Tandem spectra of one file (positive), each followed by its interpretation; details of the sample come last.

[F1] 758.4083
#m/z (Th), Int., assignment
199.107, 5, C9H15N2O3+
217.134, 12, C13H17N2O+
227.102, 18, 
228.107, 2, 
229.119, 2, 
245.128, 12, C14H17N2O2+
247.129, 4, 
268.166, 11, 
273.162, 2, 
326.171, 4, 
344.181, 100, 
345.185, 19, 
346.188, 2, 
387.238, 5, 
415.233, 5, 
471.222, 4, 
491.248, 4, 
588.303, 37, 
589.306, 14, 
590.307, 2, 
659.337, 3, 
758.408, 9, precursor
Call: Likely formula C37H55N7O10 ([M+H]+, ion C37H56N7O10+). Class: Carboxylic acids and derivatives. Elutes at 218 s.
Ranked candidates for C37H55N7O10 [M+H]+: 22% CC(NC(=O)C(N)C(C)C)C(=O)N1CCCC1C(=O)NC(Cc1ccccc1)C(=O)N1CCCC1C(=O)NC(CCC(=O)O)C(=O)NC(C(=O)O)C(C)C (in silico); 78% something else

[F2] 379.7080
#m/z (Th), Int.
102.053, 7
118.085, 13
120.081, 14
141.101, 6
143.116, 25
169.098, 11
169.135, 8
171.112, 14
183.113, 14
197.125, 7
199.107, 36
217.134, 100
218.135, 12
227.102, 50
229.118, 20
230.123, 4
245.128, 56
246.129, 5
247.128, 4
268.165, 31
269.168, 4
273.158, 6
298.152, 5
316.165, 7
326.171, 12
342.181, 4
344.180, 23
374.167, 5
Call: Fragments with one fitting formula: 118.085 C5H12NO2+, 102.053 C4H8NO2+. Formula: undetermined. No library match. Elutes at 219 s.

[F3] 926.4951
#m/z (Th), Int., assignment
197.128, 12, C10H17N2O2+
229.150, 8, 
230.113, 10, 
236.104, 5, 
243.141, 5, 
244.129, 8, 
294.184, 8, 
341.182, 18, 
355.167, 8, 
373.170, 12, 
428.210, 11, 
437.204, 6, 
455.268, 5, 
486.270, 7, 
487.257, 6, 
550.290, 7, 
554.335, 23, 
555.335, 12, 
581.363, 5, 
583.318, 8, 
588.308, 7, 
657.335, 5, 
682.395, 66, 
683.409, 17, 
758.393, 5, 
827.439, 6, 
922.012, 7, 
926.496, 100, precursor
Call: Likely formula C45H67N9O12 ([M+H]+, ion C45H68N9O12+). A better scan would help confirm this. Elutes at 219 s.

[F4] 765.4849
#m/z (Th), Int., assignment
169.133, 12, C9H17N2O+
173.130, 18, C8H17N2O2+
197.128, 12, 
199.105, 13, 
211.145, 10, C11H19N2O2+
213.159, 23, 
215.140, 100, C10H19N2O3+
217.144, 8, 
226.120, 28, 
230.114, 21, 
244.130, 89, 
245.127, 18, 
326.243, 8, 
340.163, 23, 
341.188, 14, 
344.179, 13, 
345.189, 13, 
382.190, 9, 
413.208, 8, 
425.268, 9, 
437.210, 12, 
440.252, 39, 
453.244, 25, 
522.359, 12, 
540.277, 8, C23H38N7O8+
663.859, 9, 
664.356, 16, 
765.476, 12, 
Call: Likely formula C37H64N8O9 ([M+H]+, ion C37H65N8O9+). A better scan would help confirm this. Elutes at 219 s.

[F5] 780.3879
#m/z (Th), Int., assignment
155.079, 4, 
173.124, 4, 
183.157, 3, C7H20N4Na+
197.130, 5, 
212.105, 3, 
215.140, 14, 
229.153, 11, 
230.114, 11, 
244.128, 10, 
270.143, 16, 
272.162, 8, 
300.149, 5, 
329.179, 6, 
330.185, 7, 
340.159, 4, 
341.178, 11, 
342.203, 3, 
344.177, 6, 
356.221, 4, 
360.196, 4, 
428.205, 5, 
437.201, 4, 
514.255, 4, 
517.297, 3, 
588.302, 4, 
681.320, 10, 
682.324, 6, 
780.389, 100, precursor
Call: Likely formula C37H55N7O10 ([M+Na]+, ion C37H55N7NaO10+). This ion alone may not settle the call. Elutes at 220 s.

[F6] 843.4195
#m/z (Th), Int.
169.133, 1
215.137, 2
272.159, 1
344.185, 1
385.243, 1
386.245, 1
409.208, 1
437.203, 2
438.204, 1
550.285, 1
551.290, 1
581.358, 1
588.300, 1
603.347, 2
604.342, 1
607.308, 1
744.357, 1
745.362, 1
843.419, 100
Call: Likely formula C38H60N8O12 ([M+Na]+, ion C38H60N8NaO12+). This ion alone may not settle the call. Elutes at 220 s.

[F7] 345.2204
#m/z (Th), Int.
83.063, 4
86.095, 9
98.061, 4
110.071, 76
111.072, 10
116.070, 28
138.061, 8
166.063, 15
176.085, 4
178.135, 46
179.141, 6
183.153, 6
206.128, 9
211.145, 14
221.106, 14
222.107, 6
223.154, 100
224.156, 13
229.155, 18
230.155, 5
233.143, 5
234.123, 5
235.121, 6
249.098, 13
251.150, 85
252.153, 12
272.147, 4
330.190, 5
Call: Probably not a sample metabolite as such: magnesium adduct ion, MgC13H34N2O5Na+. Elutes at 221 s.

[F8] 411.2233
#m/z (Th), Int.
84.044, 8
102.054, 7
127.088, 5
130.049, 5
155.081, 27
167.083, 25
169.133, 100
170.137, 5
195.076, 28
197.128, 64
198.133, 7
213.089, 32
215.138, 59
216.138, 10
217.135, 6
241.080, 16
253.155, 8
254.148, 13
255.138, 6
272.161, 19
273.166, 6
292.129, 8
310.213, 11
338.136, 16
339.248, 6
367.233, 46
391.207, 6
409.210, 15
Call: Mass differences fit CO2 to 367.233. Fragments with one fitting formula: 102.054 C4H8NO2+. Formula: undetermined. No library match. Elutes at 222 s.

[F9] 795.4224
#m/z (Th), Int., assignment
86.099, 9, 
155.084, 5, C12H11+
186.123, 5, C8H16N3O2+
197.131, 7, C15H17+
211.146, 5, 
213.082, 5, 
225.124, 11, C11H17N2O3+
229.121, 7, 
229.154, 36, 
230.114, 100, 
231.113, 23, 
244.131, 13, 
245.129, 5, 
326.175, 5, 
328.182, 6, 
329.183, 8, 
341.183, 15, 
354.167, 29, 
355.167, 8, 
439.253, 21, 
440.256, 8, 
467.246, 66, 
468.248, 18, 
513.273, 5, 
542.300, 5, 
566.311, 11, 
567.322, 6, 
588.297, 7, 
Call: Likely formula C36H58N8O12 ([M+H]+, ion C36H59N8O12+). Elutes at 222 s.
Ranked candidates for C36H58N8O12 [M+H]+: 8% CCC(C)C(NC(=O)C(CCC(=O)O)NC(=O)C(CC(C)C)NC(=O)C1CCC(=O)N1)C(=O)NC(C(=O)N1CCCC1C(=O)NC(CC(N)=O)C(=O)O)C(C)C (in silico); 3% CCC(C)C(NC(=O)C1CCC(=O)N1)C(=O)NC(CCC(=O)O)C(=O)NC(C(=O)NC(C(=O)N1CCCC1C(=O)NC(CC(N)=O)C(=O)O)C(C)C)C(C)CC (in silico); 89% something else

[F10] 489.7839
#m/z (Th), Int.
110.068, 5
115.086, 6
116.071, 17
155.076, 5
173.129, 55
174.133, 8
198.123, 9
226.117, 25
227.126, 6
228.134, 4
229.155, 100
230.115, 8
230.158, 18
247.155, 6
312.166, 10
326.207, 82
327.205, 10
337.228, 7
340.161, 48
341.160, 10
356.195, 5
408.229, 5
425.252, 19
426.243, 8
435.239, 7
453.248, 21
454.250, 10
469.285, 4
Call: Fragments with one fitting formula: 116.071 C5H10NO2+, 115.086 C5H11N2O+. Formula: undetermined. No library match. Elutes at 222 s.

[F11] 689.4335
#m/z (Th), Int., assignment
110.068, 7, 
120.082, 12, C8H10N+
169.135, 6, C9H17N2O+
183.149, 18, C10H19N2O+
197.127, 12, 
211.143, 17, 
213.123, 17, 
215.140, 16, C10H19N2O3+
217.083, 7, 
217.135, 8, C13H17N2O+
223.155, 17, 
224.156, 7, 
229.109, 6, 
229.153, 100, 
230.114, 9, 
230.161, 9, C9H20N5O2+
249.098, 8, 
251.149, 35, 
272.164, 10, 
305.129, 6, 
312.188, 16, 
323.174, 6, 
341.181, 11, 
363.184, 7, 
364.233, 16, 
428.217, 9, 
439.288, 18, 
689.428, 20, precursor
Call: Likely formula C34H56N8O7 ([M+H]+, ion C34H57N8O7+). Elutes at 224 s.

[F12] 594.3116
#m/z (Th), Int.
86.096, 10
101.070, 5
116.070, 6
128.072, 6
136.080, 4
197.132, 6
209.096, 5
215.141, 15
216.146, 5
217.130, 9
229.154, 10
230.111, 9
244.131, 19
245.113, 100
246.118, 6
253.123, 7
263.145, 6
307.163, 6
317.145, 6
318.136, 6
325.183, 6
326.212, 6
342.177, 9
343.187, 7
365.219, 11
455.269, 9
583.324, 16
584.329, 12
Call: Fragments with one fitting formula: 128.072 C6H10NO2+, 116.070 C5H10NO2+, 86.096 C5H12N+. Formula: undetermined. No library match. Elutes at 225 s.

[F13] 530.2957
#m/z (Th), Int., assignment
86.095, 5, C5H12N+
120.080, 11, C8H10N+
126.052, 3, 
127.086, 42, C6H11N2O+
128.087, 3, 
132.102, 4, C6H14NO2+
141.101, 5, 
155.081, 72, C7H11N2O2+
156.086, 3, 
169.097, 8, C8H13N2O2+
183.149, 8, C10H19N2O+
186.123, 22, C8H16N3O2+
187.073, 3, 
187.125, 3, 
214.121, 3, 
217.131, 4, 
219.135, 4, C9H19N2O4+
229.116, 3, 
229.155, 100, C11H21N2O3+
230.158, 12, 
245.127, 4, 
256.133, 4, C16H18NO2+
274.154, 3, 
284.126, 32, 
285.135, 3, 
302.151, 6, C16H20N3O3+
369.215, 4, 
397.207, 8, 
Call: Tentatively CCC(C)C(NC(=O)C1CCCN1C(=O)C(Cc1ccccc1)NC(=O)C1CCCN1C(=O)CN)C(=O)O or a related isomer (C27H39N5O6, [M+H]+). Class: Polypeptides. Elutes at 226 s.
Ranked candidates for C27H39N5O6 [M+H]+: 29% CCC(C)C(NC(=O)C1CCCN1C(=O)C(Cc1ccccc1)NC(=O)C1CCCN1C(=O)CN)C(=O)O; 17% CC(C)CC(NC(=O)C1CCCN1C(=O)C(Cc1ccccc1)NC(=O)C1CCCN1C(=O)CN)C(=O)O; 54% something else

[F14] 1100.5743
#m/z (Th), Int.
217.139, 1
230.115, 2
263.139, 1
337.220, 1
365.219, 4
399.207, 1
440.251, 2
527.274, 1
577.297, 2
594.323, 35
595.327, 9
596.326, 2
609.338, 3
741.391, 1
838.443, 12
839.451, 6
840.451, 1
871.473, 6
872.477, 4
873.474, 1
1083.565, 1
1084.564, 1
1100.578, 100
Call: Composition C55H78N11O13+; not identified further. Elutes at 229 s.

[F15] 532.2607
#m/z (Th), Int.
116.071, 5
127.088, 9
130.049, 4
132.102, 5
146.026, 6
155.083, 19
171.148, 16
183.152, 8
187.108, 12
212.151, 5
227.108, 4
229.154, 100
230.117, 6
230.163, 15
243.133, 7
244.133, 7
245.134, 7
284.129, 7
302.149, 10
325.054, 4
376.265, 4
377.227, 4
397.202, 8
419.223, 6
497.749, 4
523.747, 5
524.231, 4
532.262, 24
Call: Fragments with one fitting formula: 127.088 C6H11N2O+, 116.071 C5H10NO2+. Formula: undetermined. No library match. Elutes at 229 s.

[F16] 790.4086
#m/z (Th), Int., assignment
133.058, 6, 
197.129, 7, C10H17N2O2+
212.103, 9, C9H14N3O3+
213.122, 17, C10H17N2O3+
217.133, 14, C13H17N2O+
229.155, 75, C11H21N2O3+
230.156, 7, 
233.130, 24, C13H17N2O2+
244.128, 15, 
244.174, 6, 
245.124, 16, C9H17N4O4+
261.124, 11, 
262.131, 7, 
269.130, 7, 
286.178, 20, 
287.173, 7, 
337.227, 10, C22H29N2O+
341.183, 6, 
366.224, 6, 
383.227, 100, 
384.235, 16, 
385.239, 6, 
408.193, 9, 
440.252, 7, 
530.294, 11, 
627.351, 8, 
669.374, 6, 
790.410, 52, precursor
Call: Tentatively CCC(C)C(NC(=O)C1CCCN1C(=O)CNC(=O)C1CCCN1C(=O)C(Cc1ccccc1)NC(=O)C1CCCN1C(=O)C(N)Cc1ccc(O)cc1)C(=O)O or a related isomer (C41H55N7O9, [M+H]+). Elutes at 234 s.
Ranked candidates for C41H55N7O9 [M+H]+: 65% CCC(C)C(NC(=O)C1CCCN1C(=O)CNC(=O)C1CCCN1C(=O)C(Cc1ccccc1)NC(=O)C1CCCN1C(=O)C(N)Cc1ccc(O)cc1)C(=O)O; 3% CC(C)CC(NC(=O)C1CCCN1C(=O)CNC(=O)C1CCCN1C(=O)C(Cc1ccccc1)NC(=O)C1CCCN1C(=O)C(N)Cc1ccc(O)cc1)C(=O)O (in silico); 32% something else

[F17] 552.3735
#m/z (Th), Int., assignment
86.091, 7, 
116.071, 9, C5H10NO2+
127.050, 7, C5H7N2O2+
139.120, 6, 
151.051, 10, C7H7N2O2+
155.083, 8, C7H11N2O2+
183.150, 51, C10H19N2O+
184.149, 12, 
195.114, 7, C10H15N2O2+
197.129, 6, C10H17N2O2+
211.145, 74, C11H19N2O2+
212.145, 14, C15H18N+
224.155, 6, 
229.155, 100, C11H21N2O3+
230.115, 8, 
230.155, 9, C15H20NO+
239.138, 6, C12H19N2O3+
244.131, 13, 
249.061, 6, C10H9N4O4+
252.137, 5, 
284.119, 10, C19H14N3+
306.225, 5, 
324.221, 5, 
337.223, 6, C17H29N4O3+
344.211, 6, 
359.102, 6, 
371.212, 6, 
552.369, 8, precursor
Call: Likely formula C28H49N5O6 ([M+H]+, ion C28H50N5O6+). Elutes at 238 s.
Ranked candidates for C28H49N5O6 [M+H]+: 16% CCC(C)C(N)C(=O)N1CCCC1C(=O)NC(C(=O)N1CCCC1C(=O)NC(C(=O)O)C(C)CC)C(C)CC (in silico); 5% CC(C)CC(N)C(=O)N1CCCC1C(=O)NC(CC(C)C)C(=O)N1CCCC1C(=O)NC(CC(C)C)C(=O)O; 79% something else

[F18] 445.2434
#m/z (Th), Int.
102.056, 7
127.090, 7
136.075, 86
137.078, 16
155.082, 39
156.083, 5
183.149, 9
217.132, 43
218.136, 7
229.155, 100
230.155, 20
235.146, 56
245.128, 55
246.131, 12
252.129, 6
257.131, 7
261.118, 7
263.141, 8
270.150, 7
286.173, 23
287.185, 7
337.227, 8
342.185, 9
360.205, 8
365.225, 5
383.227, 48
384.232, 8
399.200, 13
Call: Mass differences fit C2H6O to 399.200. Fragments with one fitting formula: 102.056 C4H8NO2+. Formula: undetermined. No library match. Elutes at 240 s.

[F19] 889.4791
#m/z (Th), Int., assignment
217.132, 5, C13H17N2O+
229.154, 14, 
245.128, 7, 
263.137, 3, 
286.174, 3, 
360.194, 8, 
365.219, 2, 
383.228, 100, 
384.230, 15, 
385.236, 3, 
399.204, 6, 
428.213, 4, 
479.266, 2, 
507.264, 3, 
530.292, 3, 
604.316, 2, 
627.350, 34, 
628.352, 15, 
629.358, 3, 
661.340, 2, 
889.483, 23, precursor
Call: Tentatively CCC(C)C(NC(=O)C1CCCN1C(=O)CNC(=O)C1CCCN1C(=O)C(Cc1ccccc1)NC(=O)C1CCCN1C(=O)C(Cc1ccc(O)cc1)NC(=O)C(N)C(C)C)C(=O)O or a related isomer (C46H64N8O10, [M+H]+). Class: Carboxylic acids and derivatives. Elutes at 241 s.
Ranked candidates for C46H64N8O10 [M+H]+: 38% CCC(C)C(NC(=O)C1CCCN1C(=O)CNC(=O)C1CCCN1C(=O)C(Cc1ccccc1)NC(=O)C1CCCN1C(=O)C(Cc1ccc(O)cc1)NC(=O)C(N)C(C)C)C(=O)O; 62% something else

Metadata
Instrument: maXis
Project: Bile Acid Bioreactor Samples
Accession: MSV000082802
